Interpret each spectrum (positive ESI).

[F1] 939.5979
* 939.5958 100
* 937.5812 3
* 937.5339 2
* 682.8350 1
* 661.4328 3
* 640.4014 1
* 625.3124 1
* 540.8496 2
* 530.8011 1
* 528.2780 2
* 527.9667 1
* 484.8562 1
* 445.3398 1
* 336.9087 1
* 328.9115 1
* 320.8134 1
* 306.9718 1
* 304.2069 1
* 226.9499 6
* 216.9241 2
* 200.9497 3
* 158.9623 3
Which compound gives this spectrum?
Tentative composition C51H88O13P+. This scan alone may not settle the call. RT 8.6 min.

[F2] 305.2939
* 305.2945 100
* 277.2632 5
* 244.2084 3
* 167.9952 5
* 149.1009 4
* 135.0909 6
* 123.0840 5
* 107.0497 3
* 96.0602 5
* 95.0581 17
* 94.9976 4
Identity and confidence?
Ion formula C20H37N2+; adduct and structure open. This scan alone may not settle the call. RT 8.7 min.

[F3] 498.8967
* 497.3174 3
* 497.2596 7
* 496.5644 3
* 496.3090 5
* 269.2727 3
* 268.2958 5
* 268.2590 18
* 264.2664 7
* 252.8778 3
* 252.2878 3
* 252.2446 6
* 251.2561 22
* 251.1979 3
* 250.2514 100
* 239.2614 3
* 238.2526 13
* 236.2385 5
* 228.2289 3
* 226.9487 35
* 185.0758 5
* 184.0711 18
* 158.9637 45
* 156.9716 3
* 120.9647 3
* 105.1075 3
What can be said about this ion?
Reads as inorganic or metal-containing ion. This scan alone may not settle the call. Confidence 0.69. RT 8.7 min.

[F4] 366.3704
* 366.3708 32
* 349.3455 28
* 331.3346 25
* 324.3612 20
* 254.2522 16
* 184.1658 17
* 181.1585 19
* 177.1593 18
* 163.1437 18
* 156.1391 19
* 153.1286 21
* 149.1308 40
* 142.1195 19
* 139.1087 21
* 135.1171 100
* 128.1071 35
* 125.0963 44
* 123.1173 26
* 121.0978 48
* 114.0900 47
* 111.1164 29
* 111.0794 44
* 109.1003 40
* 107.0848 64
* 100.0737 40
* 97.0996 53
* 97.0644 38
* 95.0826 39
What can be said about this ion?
A weak lead: FA 24:1 amide, C24H47NO, [M+H]+. Confidence 0.52. RT 8.8 min.
Assigned peaks: 366.3708 C24H48NO+ precursor | 349.3455 C24H45O+ loss of NH3 | 331.3346 C24H43+ loss of H2O + NH3 | 324.3612 C22H46N+ loss of C2H2O | 181.1585 C12H21O+ | 149.1308 C11H17+ | 135.1171 C10H15+ | 128.1071 C7H14NO+ | 125.0963 C8H13O+ | 123.1173 C9H15+ | 114.0900 C6H12NO+ | 111.1164 C8H15+ | 111.0794 C7H11O+ | 109.1003 C8H13+ | 107.0848 C8H11+ | 97.0996 C7H13+ | 97.0644 C6H9O+

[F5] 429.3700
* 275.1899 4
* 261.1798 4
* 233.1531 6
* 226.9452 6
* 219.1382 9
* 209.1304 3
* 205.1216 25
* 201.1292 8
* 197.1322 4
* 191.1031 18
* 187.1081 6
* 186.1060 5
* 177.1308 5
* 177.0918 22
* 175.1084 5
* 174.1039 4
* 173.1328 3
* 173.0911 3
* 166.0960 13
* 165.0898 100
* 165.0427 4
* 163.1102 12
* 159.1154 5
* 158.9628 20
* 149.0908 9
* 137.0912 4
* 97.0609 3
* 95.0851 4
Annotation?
Ion formula C29H49O2+; adduct and structure open. This scan alone may not settle the call. Confidence 0.92. RT 8.8 min.
Assigned peaks: 233.1531 C15H21O2+ | 219.1382 C14H19O2+ | 205.1216 C13H17O2+ | 165.0898 C10H13O2+ | 163.1102 C11H15O+ | 159.1154 C12H15+

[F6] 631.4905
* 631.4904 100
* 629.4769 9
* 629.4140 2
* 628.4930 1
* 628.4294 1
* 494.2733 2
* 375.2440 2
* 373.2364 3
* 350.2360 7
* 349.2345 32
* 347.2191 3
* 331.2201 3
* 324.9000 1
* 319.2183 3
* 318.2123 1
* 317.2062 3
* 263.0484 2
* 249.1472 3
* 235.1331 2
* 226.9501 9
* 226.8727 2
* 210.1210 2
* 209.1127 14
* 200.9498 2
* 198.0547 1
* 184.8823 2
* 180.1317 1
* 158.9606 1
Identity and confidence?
Tentative composition C39H67O6+. Confidence 0.72. RT 9.0 min.
Assigned peaks: 631.4904 C39H67O6+ precursor | 373.2364 C23H33O4+ | 349.2345 C21H33O4+ | 347.2191 C21H31O4+ | 249.1472 C15H21O3+ | 235.1331 C14H19O3+

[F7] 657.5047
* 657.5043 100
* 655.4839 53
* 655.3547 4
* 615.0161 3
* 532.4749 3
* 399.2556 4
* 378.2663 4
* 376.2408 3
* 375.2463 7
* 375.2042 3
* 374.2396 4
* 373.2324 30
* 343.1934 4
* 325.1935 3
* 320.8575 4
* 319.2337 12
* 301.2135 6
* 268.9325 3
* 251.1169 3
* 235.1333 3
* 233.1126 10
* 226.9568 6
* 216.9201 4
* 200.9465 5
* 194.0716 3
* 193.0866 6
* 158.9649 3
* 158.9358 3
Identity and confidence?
Tentative composition C39H70NaO6+. RT 9.0 min.

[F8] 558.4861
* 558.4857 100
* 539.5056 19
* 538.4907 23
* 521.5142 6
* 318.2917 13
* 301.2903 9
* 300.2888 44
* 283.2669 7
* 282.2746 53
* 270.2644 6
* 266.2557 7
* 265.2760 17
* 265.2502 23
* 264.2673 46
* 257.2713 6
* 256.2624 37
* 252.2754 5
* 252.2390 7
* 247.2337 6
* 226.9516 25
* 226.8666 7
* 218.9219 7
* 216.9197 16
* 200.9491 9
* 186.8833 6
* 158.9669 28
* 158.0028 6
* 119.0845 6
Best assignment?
Tentative composition C36H64NO3+. RT 9.0 min.

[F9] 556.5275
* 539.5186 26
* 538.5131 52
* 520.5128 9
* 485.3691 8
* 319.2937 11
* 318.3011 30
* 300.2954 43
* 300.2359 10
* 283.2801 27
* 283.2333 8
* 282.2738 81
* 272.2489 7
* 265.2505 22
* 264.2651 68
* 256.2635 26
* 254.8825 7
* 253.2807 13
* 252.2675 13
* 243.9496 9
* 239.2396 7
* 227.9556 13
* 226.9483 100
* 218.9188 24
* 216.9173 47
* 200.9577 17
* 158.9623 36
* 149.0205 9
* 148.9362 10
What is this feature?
Ion formula C34H70NO4+; adduct and structure open. Some main peaks are unassigned, so the spectrum may be mixed. RT 9.1 min.

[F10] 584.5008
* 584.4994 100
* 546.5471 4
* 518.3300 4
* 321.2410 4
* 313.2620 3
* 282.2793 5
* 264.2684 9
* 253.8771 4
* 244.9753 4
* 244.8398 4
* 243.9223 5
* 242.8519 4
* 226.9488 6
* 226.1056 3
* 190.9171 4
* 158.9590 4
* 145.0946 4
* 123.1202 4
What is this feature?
Tentative composition C38H66NO3+. This scan alone may not settle the call. RT 9.1 min.

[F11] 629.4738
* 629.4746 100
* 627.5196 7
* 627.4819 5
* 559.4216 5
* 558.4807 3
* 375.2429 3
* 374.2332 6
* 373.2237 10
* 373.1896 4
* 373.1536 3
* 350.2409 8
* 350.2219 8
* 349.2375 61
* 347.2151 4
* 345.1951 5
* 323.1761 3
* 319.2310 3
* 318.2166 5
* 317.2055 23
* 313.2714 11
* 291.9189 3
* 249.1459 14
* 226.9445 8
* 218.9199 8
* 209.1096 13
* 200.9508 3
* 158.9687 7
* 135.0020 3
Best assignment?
Tentative composition C37H66NaO6+. Confidence 0.66. RT 9.1 min.
Assigned peaks: 629.4746 C37H66NaO6+ precursor | 349.2375 C21H33O4+ | 347.2151 C19H32NaO4+ | 317.2055 C18H30NaO3+ | 313.2714 C19H37O3+

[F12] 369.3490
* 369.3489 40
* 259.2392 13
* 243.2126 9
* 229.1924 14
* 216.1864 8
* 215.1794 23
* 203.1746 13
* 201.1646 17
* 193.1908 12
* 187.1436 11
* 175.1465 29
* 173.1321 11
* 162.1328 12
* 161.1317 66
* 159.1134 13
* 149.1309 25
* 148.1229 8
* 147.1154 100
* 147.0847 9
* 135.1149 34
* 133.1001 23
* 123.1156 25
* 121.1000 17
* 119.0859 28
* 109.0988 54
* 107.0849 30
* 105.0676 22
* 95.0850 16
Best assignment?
[M+H-2H2O]+ of C27H48O2; a weak lead is 5beta-cholestane-3alpha,7alpha-diol, CC(C)CCCC(C)C1CCC2C3C(O)CC4CC(O)CCC4(C)C3CCC12C or something close to it. Class: Steroids and steroid derivatives. Confidence 0.51. RT 9.2 min.
Ranked candidates for C27H48O2 [M+H-2H2O]+: 13% 5-beta-cholestan-3-beta,6-beta-diol, CC(C)CCCC(C)C1CCC2C3CC(O)C4CC(O)CCC4(C)C3CCC12C | 6% CC(C)CCCC(C)C1CCC2C3CCC4CC(O)CC(O)C4(C)C3CCC12C | 5% 5beta-cholestane-3alpha,7alpha-diol, CC(C)CCCC(C)C1CCC2C3C(O)CC4CC(O)CCC4(C)C3CCC12C | 5% 5alpha-Hydroxycholesterol, CC(C)CCCC(C)C1CCC2C3CCC4(O)CC(O)CCC4(C)C3CCC12C | 71% other
Assigned peaks: 369.3489 C27H45+ precursor | 259.2392 C19H31+ | 229.1924 C17H25+ | 215.1794 C16H23+ | 175.1465 C13H19+ | 173.1321 C13H17+ | 161.1317 C12H17+ | 149.1309 C11H17+ | 147.1154 C11H15+ | 135.1149 C10H15+ | 133.1001 C10H13+ | 123.1156 C9H15+ | 121.1000 C9H13+ | 119.0859 C9H11+ | 107.0849 C8H11+ | 95.0850 C7H11+

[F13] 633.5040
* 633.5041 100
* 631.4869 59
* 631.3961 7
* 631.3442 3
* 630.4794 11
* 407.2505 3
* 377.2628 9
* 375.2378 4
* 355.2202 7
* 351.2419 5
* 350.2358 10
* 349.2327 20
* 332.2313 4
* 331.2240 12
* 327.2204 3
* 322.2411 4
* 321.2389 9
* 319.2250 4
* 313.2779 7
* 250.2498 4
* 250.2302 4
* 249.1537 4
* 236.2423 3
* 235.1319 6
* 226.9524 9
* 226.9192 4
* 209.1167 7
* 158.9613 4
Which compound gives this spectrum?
Ion formula C37H70NaO6+; adduct and structure open. This scan alone may not settle the call. RT 9.2 min.

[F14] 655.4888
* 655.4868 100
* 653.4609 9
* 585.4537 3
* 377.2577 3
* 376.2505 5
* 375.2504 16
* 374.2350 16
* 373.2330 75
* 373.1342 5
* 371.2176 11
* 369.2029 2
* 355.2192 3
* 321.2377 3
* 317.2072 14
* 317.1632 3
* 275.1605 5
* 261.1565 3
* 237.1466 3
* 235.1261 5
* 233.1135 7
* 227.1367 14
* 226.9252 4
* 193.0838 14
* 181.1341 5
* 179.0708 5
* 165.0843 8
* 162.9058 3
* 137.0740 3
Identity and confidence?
Tentative composition C39H68NaO6+. RT 9.3 min.
Assigned peaks: 655.4868 C39H68NaO6+ precursor | 371.2176 C21H32NaO4+ | 233.1135 C12H18NaO3+

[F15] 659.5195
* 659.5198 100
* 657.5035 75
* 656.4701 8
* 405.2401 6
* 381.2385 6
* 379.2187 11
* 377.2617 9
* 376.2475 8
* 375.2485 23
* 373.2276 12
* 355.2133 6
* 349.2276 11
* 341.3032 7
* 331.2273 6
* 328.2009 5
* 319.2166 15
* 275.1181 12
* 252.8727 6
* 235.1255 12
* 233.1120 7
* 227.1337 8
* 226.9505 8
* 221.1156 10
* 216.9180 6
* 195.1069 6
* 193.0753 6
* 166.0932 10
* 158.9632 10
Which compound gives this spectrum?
Ion formula C39H72NaO6+; adduct and structure open. This scan alone may not settle the call. RT 9.3 min.

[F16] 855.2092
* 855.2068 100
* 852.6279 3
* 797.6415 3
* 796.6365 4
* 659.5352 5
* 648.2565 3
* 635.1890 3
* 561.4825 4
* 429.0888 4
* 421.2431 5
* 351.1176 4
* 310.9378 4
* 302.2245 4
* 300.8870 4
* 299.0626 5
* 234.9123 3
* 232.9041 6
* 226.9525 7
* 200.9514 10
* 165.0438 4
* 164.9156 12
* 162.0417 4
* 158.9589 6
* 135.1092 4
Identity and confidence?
Tentative composition C42H40NaO18+. This scan alone may not settle the call. RT 9.3 min.

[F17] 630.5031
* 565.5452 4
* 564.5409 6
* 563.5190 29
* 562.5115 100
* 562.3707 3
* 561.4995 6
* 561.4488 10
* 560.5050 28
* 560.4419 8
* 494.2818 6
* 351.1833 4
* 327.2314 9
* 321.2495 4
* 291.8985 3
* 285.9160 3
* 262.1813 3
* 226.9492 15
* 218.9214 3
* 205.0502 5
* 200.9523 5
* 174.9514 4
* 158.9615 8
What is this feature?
Reads as inorganic or metal-containing ion. Confidence 0.80. RT 9.6 min.

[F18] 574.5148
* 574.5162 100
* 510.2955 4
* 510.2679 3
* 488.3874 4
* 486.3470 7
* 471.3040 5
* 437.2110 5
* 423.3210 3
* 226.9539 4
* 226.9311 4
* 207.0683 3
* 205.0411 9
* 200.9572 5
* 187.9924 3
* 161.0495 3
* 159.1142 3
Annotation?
Ion formula C35H69NNaO3+; adduct and structure open. Another ion of the same compound would help confirm this. RT 9.7 min.

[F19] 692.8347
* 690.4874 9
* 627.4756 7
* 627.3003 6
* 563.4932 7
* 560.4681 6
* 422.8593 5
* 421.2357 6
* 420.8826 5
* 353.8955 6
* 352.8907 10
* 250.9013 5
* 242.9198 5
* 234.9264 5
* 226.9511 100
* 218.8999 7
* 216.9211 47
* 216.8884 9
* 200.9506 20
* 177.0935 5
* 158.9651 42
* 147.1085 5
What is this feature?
Reads as inorganic or metal-containing ion. Confidence 0.80. RT 9.7 min.

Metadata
Source given for the study: animalia
MS platform: maXis
Preparation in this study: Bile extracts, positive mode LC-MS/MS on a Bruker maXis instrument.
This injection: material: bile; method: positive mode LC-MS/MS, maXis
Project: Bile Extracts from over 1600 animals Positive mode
